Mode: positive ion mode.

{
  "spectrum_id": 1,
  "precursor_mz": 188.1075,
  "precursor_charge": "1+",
  "peak_list": [[140.0618, 1, "C11H8+•"], [168.0567, 2], [170.0961, 1, "C12H12N+ loss of H2O"], [188.1065, 100, "precursor"]]
}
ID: Best ion formula, uncertain: C12H14NO+. RT = 6.7 min

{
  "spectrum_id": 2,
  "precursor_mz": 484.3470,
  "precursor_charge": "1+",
  "peak_list": [[59.0468, 11], [59.0498, 34, "C3H7O+"], [94.9907, 9], [97.0646, 14, "C6H9O+"], [99.0800, 7, "C6H11O+"], [101.0592, 40, "C5H9O2+"], [103.0751, 100, "C5H11O2+"], [105.9597, 10], [111.8759, 10], [115.0750, 97, "C6H11O2+"], [117.0910, 20, "C6H13O2+"], [118.0852, 8], [130.8782, 7], [161.1169, 35, "C8H17O3+"], [183.9270, 8], [189.7939, 7], [219.1589, 7, "C11H23O4+"], [450.8389, 8]]
}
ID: Likely formula C23H46O9 ([M+NH4]+, ion C23H50NO9+). RT = 6.8 min

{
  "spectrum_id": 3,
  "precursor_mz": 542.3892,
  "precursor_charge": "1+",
  "peak_list": [[57.0332, 6, "C3H5O+"], [59.0494, 46, "C3H7O+"], [82.9025, 6], [92.9404, 8], [97.0640, 16, "C6H9O+"], [101.0592, 39, "C5H9O2+"], [103.0751, 78, "C5H11O2+"], [115.0750, 100, "C6H11O2+"], [117.0906, 23, "C6H13O2+"], [161.1172, 23, "C8H17O3+"], [175.1329, 6, "C9H19O3+"], [205.8484, 6], [219.1584, 12, "C11H23O4+"], [233.1718, 8], [323.9109, 6], [428.2932, 6], [462.2770, 11], [527.9916, 8]]
}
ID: Best ion formula, uncertain: C26H56NO10+. RT = 7.4 min

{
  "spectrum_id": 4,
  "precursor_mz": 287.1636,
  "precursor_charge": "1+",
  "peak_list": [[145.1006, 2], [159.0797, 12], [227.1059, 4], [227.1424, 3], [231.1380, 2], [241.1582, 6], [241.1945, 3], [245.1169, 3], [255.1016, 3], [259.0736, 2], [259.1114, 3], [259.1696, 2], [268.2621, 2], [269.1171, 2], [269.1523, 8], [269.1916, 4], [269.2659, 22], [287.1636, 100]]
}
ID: Likely formula C18H22O3 ([M+H]+, ion C18H23O3+). RT = 8.5 min

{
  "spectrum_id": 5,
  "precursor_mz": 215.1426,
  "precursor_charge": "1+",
  "peak_list": [[131.0853, 1, "C10H11+ loss of C5H8O"], [168.0568, 1], [173.0959, 1, "C12H13O+ loss of C3H6"], [215.1427, 100, "precursor"]]
}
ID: Best ion formula, uncertain: C15H19O+. RT = 9.3 min

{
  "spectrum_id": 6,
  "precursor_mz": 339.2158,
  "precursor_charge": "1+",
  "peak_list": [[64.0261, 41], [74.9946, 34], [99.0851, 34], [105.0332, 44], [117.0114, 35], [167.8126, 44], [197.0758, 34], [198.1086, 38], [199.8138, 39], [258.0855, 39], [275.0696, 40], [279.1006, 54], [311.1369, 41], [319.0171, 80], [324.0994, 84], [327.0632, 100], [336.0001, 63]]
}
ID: Ion formula C19H31O5+; adduct and structure open. This scan alone may not settle the call. RT = 9.3 min

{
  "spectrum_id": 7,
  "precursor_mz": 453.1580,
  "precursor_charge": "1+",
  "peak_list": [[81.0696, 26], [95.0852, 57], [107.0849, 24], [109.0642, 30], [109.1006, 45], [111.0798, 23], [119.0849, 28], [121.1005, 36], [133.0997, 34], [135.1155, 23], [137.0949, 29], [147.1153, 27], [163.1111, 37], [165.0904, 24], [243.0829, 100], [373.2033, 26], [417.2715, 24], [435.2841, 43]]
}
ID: Low-mass fragments fit 163.1111 C11H15O+, 121.1005 C9H13+, 119.0849 C9H11+, 111.0798 C7H11O+, 109.1006 C8H13+, 109.0642 C7H9O+, 107.0849 C8H11+, 95.0852 C7H11+, 81.0696 C6H9+. Formula candidates: C23H25N4O4S+, score 0.10. RT = 9.4 min

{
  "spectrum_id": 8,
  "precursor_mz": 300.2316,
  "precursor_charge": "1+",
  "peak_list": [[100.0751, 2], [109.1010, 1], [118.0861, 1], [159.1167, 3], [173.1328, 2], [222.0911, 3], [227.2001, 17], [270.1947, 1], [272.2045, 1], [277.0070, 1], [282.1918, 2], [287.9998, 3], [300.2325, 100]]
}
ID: Ion formula C20H30NO+; adduct and structure open. This scan alone may not settle the call. RT = 9.4 min

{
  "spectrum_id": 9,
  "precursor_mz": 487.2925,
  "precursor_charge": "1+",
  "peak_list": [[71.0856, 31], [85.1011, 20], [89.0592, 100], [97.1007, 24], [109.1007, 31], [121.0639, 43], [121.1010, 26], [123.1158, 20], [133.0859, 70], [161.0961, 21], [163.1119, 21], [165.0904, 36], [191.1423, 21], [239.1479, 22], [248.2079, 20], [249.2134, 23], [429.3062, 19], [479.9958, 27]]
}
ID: Low-mass fragments fit 133.0859 C6H13O3+, 121.1010 C9H13+, 109.1007 C8H13+, 97.1007 C7H13+, 89.0592 C4H9O2+, 85.1011 C6H13+, 71.0856 C5H11+. Often a marker: 133.0859 (polyethylene glycol unit), 89.0592 (polyethylene glycol unit); isomers are possible. RT = 9.9 min

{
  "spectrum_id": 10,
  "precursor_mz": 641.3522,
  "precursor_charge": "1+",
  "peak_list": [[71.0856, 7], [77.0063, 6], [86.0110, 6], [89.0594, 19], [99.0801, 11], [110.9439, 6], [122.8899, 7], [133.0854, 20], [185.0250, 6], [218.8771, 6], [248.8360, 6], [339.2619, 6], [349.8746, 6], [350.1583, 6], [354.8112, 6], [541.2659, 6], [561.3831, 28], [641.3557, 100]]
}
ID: Low-mass fragments fit 133.0854 C6H13O3+, 99.0801 C6H11O+, 89.0594 C4H9O2+, 71.0856 C5H11+. Often a marker: 133.0854 (polyethylene glycol unit), 89.0594 (polyethylene glycol unit); isomers are possible. RT = 10.3 min

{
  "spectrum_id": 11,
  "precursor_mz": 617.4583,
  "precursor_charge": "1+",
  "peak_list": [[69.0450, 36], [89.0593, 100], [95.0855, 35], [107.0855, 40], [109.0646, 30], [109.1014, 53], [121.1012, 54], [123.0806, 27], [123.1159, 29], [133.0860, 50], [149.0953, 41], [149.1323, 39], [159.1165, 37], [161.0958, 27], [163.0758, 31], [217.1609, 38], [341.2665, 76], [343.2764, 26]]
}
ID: Low-mass fragments fit 159.1165 C12H15+, 149.1323 C11H17+, 149.0953 C10H13O+, 133.0860 C6H13O3+, 123.1159 C9H15+, 123.0806 C8H11O+, 121.1012 C9H13+, 109.0646 C7H9O+, 107.0855 C8H11+, 95.0855 C7H11+, 89.0593 C4H9O2+. Often a marker: 133.0860 (polyethylene glycol unit), 89.0593 (polyethylene glycol unit); isomers are possible. RT = 11.0 min

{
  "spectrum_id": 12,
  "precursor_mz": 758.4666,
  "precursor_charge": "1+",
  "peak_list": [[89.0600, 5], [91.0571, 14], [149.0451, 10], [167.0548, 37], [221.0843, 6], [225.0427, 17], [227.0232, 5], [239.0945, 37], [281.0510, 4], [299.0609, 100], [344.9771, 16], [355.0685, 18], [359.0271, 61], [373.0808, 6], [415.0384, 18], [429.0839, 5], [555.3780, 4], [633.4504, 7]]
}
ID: Likely siloxane background ion. RT = 11.6 min

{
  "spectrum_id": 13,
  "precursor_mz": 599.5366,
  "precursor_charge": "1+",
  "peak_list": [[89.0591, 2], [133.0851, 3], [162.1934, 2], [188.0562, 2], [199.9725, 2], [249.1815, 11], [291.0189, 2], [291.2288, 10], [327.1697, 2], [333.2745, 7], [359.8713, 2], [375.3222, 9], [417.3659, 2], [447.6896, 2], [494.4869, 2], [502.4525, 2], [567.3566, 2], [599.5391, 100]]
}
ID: Low-mass fragments fit 133.0851 C6H13O3+, 89.0591 C4H9O2+. Often a marker: 133.0851 (polyethylene glycol unit), 89.0591 (polyethylene glycol unit); isomers are possible. RT = 12.5 min

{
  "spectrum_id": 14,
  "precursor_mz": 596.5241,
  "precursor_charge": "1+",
  "peak_list": [[77.8953, 6], [90.9868, 6], [97.0965, 5], [159.9598, 5], [179.1201, 7], [180.0248, 6], [191.1790, 100, "C14H23+"], [203.1693, 6], [283.2647, 6], [311.2927, 7, "C20H39O2+"], [312.3239, 13], [343.2577, 7], [545.7477, 6]]
}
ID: Best ion formula, uncertain: C36H70NO5+. RT = 13.4 min

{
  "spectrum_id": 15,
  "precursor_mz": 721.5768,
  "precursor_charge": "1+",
  "peak_list": [[194.7953, 3], [347.2905, 5, "C21H40NaO2+"], [397.2735, 100, "C21H42NaO3S+"]]
}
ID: Best ion formula, uncertain: C42H82NaO5S+. Another ion of the same compound would help confirm this. RT = 13.6 min

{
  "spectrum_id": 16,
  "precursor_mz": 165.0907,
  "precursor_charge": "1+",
  "peak_list": [[91.0540, 1, "C7H7+ loss of C3H6O2"], [95.0489, 1, "C6H7O+ loss of C4H6O"], [95.0853, 3, "C7H11+ loss of C3H2O2"], [105.0699, 3, "C8H9+ loss of C2H4O2"], [109.1013, 3, "C8H13+ loss of C2O2"], [112.9815, 1], [116.9664, 3], [118.9630, 2], [119.0488, 2, "C8H7O+ loss of C2H6O"], [119.0852, 10, "C9H11+ loss of CH2O2"], [123.0800, 11, "C8H11O+ loss of C2H2O"], [137.0593, 6, "C8H9O2+ loss of C2H4"], [137.0958, 15, "C9H13O+ loss of CO"], [139.9824, 3], [141.9777, 23], [147.0439, 3], [147.0801, 13, "C10H11O+ loss of H2O"], [165.0900, 100, "precursor"]]
}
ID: Likely formula C10H12O2 ([M+H]+, ion C10H13O2+). RT = 14.8 min.
Possible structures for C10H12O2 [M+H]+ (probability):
  Duroquinone, CC1=C(C)C(=O)C(C)=C(C)C1=O: 35%
  7a-methyl-2,3,6,7-tetrahydroindene-1,5-dione, CC12CCC(=O)C=C1CCC2=O: 4%
  other: 61%

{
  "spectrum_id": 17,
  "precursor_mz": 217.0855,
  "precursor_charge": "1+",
  "peak_list": [[133.0276, 3, "C8H5O2+ loss of C5H8O"], [145.0637, 3, "C10H9O+ loss of C3H4O2"], [147.0797, 8, "C10H11O+ loss of C3H2O2"], [157.0638, 7, "C11H9O+ loss of C2H4O2"], [159.1155, 5], [161.0596, 3, "C10H9O2+ loss of C3H4O"], [161.0948, 4, "C11H13O+ loss of C2O2"], [171.0799, 12, "C12H11O+ loss of CH2O2"], [171.1158, 5], [175.0749, 14, "C11H11O2+ loss of C2H2O"], [175.1108, 6], [175.1472, 3], [189.0909, 10, "C12H13O2+ loss of CO"], [189.1261, 8], [199.0748, 21, "C13H11O2+ loss of H2O"], [199.1104, 6], [199.1476, 8], [217.0849, 100, "precursor"]]
}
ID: Likely formula C13H12O3 ([M+H]+, ion C13H13O3+). RT = 15.0 min

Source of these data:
Source given for the study: environmental samples
MS platform: LTQ Orbitrap Elite
Study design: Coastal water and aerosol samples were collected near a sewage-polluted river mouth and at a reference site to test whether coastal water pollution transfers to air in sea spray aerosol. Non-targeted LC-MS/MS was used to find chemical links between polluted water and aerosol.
Material: sea spray aerosol on filter
Study: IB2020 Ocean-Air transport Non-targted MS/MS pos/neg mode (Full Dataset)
